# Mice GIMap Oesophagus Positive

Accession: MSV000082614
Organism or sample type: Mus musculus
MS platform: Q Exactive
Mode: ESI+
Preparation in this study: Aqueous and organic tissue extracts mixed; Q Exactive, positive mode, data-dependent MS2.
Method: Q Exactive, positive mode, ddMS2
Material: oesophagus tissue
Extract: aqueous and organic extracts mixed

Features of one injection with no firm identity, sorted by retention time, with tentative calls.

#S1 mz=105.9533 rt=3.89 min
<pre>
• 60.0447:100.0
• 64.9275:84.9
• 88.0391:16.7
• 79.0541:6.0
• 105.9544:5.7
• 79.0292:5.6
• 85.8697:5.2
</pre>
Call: No annotation.

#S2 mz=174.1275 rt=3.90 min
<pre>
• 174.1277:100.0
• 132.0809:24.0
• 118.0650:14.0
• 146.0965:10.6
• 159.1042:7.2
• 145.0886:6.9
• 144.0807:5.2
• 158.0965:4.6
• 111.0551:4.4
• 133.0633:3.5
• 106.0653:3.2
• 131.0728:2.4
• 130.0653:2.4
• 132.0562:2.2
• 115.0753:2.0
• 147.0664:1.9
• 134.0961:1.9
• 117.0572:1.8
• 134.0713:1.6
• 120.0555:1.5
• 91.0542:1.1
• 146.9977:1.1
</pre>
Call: Tentatively 2,2,4-Trimethyl-1,2-dihydroquinoline, CC1=CC(C)(C)Nc2ccccc21 (C12H15N, [M+H]+).
Assigned peaks: 174.1277 = C12H16N+ precursor; 159.1042 = C11H13N+•; 158.0965 = C11H12N+ loss of CH4; 146.0965 = C10H12N+ loss of C2H4; 145.0886 = C10H11N+•; 144.0807 = C10H10N+ loss of C2H6; 134.0961 = C9H12N+ loss of C3H4; 132.0809 = C9H10N+ loss of C3H6; 131.0728 = C9H9N+•; 130.0653 = C9H8N+ loss of C3H8; 118.0650 = C8H8N+ loss of C4H8; 106.0653 = C7H8N+ loss of C5H8; 91.0542 = C7H7+ loss of C5H9N
Candidates for C12H15N [M+H]+, with the chance of each: 2,2,4-Trimethyl-1,2-dihydroquinoline, CC1=CC(C)(C)Nc2ccccc21, p=63%; CC1=CC(C)(C)c2ccccc2N1 (in silico), p=3%; other, p=34%

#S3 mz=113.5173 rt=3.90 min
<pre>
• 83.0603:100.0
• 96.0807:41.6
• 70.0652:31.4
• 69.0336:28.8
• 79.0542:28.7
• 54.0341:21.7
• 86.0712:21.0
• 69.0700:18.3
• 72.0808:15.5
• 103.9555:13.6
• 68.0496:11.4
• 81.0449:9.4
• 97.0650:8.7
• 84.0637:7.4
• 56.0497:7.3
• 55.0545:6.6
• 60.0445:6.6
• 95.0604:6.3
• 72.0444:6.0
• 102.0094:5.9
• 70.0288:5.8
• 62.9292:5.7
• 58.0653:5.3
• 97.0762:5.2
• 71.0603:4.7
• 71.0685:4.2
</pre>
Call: No annotation.
